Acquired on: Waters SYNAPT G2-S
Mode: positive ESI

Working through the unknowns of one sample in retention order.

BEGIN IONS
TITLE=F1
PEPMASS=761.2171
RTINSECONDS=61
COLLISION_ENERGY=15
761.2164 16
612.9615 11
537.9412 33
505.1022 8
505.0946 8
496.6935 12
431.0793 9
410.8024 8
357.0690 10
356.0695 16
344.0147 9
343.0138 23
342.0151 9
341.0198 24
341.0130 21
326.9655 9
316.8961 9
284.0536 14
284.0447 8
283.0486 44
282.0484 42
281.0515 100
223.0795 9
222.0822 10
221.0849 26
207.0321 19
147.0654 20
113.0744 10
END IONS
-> Likely siloxane background ion. This scan alone may not settle the call. (p = 0.93)

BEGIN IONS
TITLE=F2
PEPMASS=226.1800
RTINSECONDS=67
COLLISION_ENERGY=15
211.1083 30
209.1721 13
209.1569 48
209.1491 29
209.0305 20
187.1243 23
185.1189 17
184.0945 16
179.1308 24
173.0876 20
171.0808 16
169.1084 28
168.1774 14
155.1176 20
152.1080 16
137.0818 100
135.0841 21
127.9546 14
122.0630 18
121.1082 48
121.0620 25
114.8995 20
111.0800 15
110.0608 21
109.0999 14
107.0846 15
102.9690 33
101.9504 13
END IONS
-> Best ion formula, uncertain: C13H24NO2+. Some main peaks are unassigned, so the spectrum may be mixed.

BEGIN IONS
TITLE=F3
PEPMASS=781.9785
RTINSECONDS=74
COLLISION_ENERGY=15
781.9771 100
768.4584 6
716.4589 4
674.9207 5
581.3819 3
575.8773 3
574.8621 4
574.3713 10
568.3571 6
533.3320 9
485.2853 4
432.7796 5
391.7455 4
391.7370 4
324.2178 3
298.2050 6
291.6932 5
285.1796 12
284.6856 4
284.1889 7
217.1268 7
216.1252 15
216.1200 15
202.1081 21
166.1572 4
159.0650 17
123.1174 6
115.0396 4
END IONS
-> Small ions: 123.1174 C9H15+, 115.0396 C5H7O3+. No formula scored well. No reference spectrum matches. The spectrum may be mixed.

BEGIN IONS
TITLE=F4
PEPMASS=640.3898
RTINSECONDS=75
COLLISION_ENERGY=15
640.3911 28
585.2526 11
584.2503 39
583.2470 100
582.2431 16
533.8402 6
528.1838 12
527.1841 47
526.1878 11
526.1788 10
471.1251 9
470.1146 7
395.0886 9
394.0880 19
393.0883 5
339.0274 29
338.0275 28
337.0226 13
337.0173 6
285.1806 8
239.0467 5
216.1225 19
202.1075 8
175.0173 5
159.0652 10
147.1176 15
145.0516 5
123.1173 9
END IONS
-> Small ions: 147.1176 C11H15+, 123.1173 C9H15+. No formula scored well. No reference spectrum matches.

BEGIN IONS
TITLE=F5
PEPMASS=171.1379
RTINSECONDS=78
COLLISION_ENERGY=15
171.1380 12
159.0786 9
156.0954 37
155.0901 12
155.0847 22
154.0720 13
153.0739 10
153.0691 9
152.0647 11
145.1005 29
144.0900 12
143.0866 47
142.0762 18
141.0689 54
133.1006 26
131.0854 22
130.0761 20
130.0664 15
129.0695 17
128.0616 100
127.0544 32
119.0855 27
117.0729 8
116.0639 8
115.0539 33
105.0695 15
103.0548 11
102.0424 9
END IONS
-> Best ion formula, uncertain: C10H19O2+. Some main peaks are unassigned, so the spectrum may be mixed.

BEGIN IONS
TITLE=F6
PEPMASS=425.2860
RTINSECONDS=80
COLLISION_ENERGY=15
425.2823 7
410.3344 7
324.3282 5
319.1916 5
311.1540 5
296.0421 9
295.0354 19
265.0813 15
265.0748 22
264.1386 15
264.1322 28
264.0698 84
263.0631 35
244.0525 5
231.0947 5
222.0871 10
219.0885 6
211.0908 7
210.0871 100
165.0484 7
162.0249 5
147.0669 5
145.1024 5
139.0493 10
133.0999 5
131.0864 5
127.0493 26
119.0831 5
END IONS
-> Small ions: 139.0493 C6H7N2O2+, 131.0864 C10H11+, 127.0493 C5H7N2O2+. No formula scored well. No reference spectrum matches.

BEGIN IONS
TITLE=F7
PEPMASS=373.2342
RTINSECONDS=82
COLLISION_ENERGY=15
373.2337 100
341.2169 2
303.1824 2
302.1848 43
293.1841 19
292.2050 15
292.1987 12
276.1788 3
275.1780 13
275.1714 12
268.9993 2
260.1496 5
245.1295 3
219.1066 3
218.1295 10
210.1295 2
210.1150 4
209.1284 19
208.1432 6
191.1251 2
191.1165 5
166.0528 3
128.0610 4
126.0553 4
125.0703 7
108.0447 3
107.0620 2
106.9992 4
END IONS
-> Small ions: 126.0553 C6H8NO2+, 108.0447 C6H6NO+. No formula scored well. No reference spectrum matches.

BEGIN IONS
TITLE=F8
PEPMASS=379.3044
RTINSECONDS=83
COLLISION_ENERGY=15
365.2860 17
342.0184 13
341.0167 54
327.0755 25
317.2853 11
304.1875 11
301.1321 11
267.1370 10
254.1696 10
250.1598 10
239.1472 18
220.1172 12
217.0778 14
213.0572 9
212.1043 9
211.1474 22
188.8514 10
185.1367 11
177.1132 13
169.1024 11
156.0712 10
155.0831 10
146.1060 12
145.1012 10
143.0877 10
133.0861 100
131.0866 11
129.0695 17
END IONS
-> Small ions: 145.1012 C11H13+, 133.0861 C6H13O3+, 129.0695 C10H9+. Possible markers: 133.0861 (polyethylene glycol unit). No formula scored well. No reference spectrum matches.

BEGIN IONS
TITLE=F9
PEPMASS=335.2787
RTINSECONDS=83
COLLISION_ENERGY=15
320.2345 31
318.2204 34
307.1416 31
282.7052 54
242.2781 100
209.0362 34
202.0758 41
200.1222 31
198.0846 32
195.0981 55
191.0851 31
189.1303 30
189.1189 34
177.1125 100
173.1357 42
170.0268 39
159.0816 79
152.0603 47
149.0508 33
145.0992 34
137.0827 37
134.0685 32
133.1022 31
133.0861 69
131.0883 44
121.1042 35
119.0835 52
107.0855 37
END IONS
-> Small ions: 133.0861 C6H13O3+, 107.0855 C8H11+. Possible markers: 133.0861 (polyethylene glycol unit). No formula scored well. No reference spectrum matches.

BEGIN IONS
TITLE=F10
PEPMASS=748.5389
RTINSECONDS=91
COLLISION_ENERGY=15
748.5389 100 C36H78NO14+ precursor
733.5212 3
733.4980 1
732.5167 14
731.5119 32 C36H75O14+ (NH3 lost)
716.0203 1
687.4891 1
660.4361 1
592.3536 2 C25H54NO14+
591.3669 1
591.3527 2
510.1564 1
355.2310 1
273.2445 2
265.1638 1
229.2195 1
221.1435 2
221.1381 1
179.1291 1
177.1120 6 C8H17O4+
175.0997 1
141.1641 2 C10H21+
134.0898 1
133.0858 11 C6H13O3+
131.0701 1
117.0923 1
117.0884 1
113.0591 1
END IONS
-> [M+NH4]+ of C36H74O14; a weak lead is CCCCCCCCCCOCCOCCOCCOCCOCCOCCOCCOCCOCCOCCOCCOCCOCCO or something close to it. Likely class: Organooxygen compounds. (p = 0.51).
Ranked candidates for C36H74O14 [M+NH4]+: CCCCCCCCCCOCCOCCOCCOCCOCCOCCOCCOCCOCCOCCOCCOCCOCCO: 0.46; none of these: 0.54

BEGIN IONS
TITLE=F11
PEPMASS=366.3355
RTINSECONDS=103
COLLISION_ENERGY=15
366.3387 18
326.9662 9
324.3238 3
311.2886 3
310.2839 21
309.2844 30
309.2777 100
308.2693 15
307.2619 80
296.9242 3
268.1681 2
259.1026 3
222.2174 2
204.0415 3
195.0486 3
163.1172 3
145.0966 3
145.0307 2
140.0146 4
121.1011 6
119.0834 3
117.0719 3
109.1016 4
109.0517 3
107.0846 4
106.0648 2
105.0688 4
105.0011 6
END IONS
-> Neutral losses: C3H9N to 307.2619. Tentative formulas, best first: C23H44NO2+, score 0.75. If right, neutral C23H43NO2, [M+H]+. Assuming C23H44NO2+: peaks explained: 309.2777 C20H37O2+, 307.2619 C20H35O2+, 121.1011 C9H13+, 109.1016 C8H13+. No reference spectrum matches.

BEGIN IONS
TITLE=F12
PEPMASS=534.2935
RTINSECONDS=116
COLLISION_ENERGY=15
534.2942 75 C24H50KNO7P+ precursor
520.2378 3
518.3164 2
478.2174 2
477.2302 4
477.2199 8
476.2227 33
475.2199 100 C21H41KO7P+ (C3H9N lost)
411.2494 3
314.2790 3
313.2705 5
281.0511 9
184.0734 33
162.9465 2
147.0665 2
124.9981 2
105.1107 6
104.1072 83 C5H14NO+
END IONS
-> Likely the lipid LPC 16:0 (C24H50NO7P, [M+K]+). (p = 0.81)

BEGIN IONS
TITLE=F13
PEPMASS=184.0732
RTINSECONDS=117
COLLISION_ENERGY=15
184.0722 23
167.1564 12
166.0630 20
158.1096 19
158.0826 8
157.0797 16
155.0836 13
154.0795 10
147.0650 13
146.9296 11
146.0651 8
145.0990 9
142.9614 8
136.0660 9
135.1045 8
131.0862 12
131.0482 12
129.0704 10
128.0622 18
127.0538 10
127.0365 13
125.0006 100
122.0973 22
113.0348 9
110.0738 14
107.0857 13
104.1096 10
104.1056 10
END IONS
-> Composition C5H15NO4P+; not identified further. This scan alone may not settle the call.

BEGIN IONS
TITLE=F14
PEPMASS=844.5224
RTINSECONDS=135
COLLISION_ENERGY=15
844.5226 100 C46H80KNO8P+ precursor
788.4623 3 C42H72KNO8P+ (C4H8 lost)
787.4696 12 C43H73KO8P+ (C3H7N lost)
787.4526 11 C42H71KNO8P+•
786.4838 2
786.4539 26
785.4489 66 C43H71KO8P+ (C3H9N lost)
662.4759 2
662.4510 2
661.4624 5
661.4449 4
593.0286 1
184.0728 6
162.9587 2
END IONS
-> Likely the lipid PC 38:6 (C46H80NO8P, [M+K]+). Another ion of the same compound would help confirm this. (p = 0.73)

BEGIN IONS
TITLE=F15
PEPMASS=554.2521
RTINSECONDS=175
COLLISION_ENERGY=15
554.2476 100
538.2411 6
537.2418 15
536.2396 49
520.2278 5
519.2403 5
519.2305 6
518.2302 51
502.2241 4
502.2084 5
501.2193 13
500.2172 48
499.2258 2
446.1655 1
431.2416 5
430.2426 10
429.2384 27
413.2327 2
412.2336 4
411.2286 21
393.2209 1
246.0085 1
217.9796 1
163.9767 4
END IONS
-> Tentative formulas, best first: C26H40N3O8S+, score 0.15. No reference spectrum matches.

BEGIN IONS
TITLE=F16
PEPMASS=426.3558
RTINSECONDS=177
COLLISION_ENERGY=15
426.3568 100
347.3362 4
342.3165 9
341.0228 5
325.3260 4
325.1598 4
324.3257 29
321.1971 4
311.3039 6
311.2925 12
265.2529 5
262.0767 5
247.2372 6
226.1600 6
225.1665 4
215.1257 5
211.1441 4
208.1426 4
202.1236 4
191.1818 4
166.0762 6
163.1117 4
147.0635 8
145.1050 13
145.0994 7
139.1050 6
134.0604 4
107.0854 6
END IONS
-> Small ions: 107.0854 C8H11+. No formula scored well. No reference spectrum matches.

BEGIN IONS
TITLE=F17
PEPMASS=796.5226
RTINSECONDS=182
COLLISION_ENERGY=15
796.5212 100 C42H80KNO8P+ precursor
740.4720 4
740.4518 4
739.4612 21
739.4310 2
738.4578 23 C39H72KO8P+•
738.4381 7
737.4500 51 C39H71KO8P+ (C3H9N lost)
736.4376 4
726.1002 2
710.4309 2
614.4573 2
613.4571 3
613.4468 2
596.6428 2
593.2088 2
592.2187 3
592.2090 8
578.7529 2
577.5120 2
576.2312 3
575.5143 2
575.4935 2
483.2604 2
478.3247 2
356.6649 2
198.1332 2
184.0741 17
END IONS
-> Likely the lipid PC 34:2 (C42H80NO8P, [M+K]+). Another ion of the same compound would help confirm this. (p = 0.87)

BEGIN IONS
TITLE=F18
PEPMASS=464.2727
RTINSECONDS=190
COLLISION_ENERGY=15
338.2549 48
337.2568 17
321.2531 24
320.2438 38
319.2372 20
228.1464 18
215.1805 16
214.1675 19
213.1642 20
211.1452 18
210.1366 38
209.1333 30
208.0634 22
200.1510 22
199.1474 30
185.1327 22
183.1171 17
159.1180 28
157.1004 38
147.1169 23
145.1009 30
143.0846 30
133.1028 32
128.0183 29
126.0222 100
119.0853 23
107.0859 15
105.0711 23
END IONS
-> Small ions: 157.1004 C12H13+, 147.1169 C11H15+, 145.1009 C11H13+, 119.0853 C9H11+, 107.0859 C8H11+. No formula scored well. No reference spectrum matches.

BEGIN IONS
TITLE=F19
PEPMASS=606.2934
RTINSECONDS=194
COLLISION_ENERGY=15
606.2940 56 C30H50KNO7P+ precursor
550.2191 2
549.2404 4
549.2283 10
549.2100 7
548.2255 33
547.2197 100 C27H41KO7P+ (C3H9N lost)
534.2971 2
504.0224 3
439.1966 4
425.3266 2
423.7023 2
413.4366 2
400.9796 8
384.9459 3
355.0769 13
355.0653 26
326.9587 3
281.0513 12
266.9991 24
221.0859 9
207.0304 3
163.0334 2
147.0637 6
133.0858 5
105.1110 3
104.1075 81 C5H14NO+
END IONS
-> Likely the lipid LPC 22:6 (C30H50NO7P, [M+K]+). (p = 0.72)
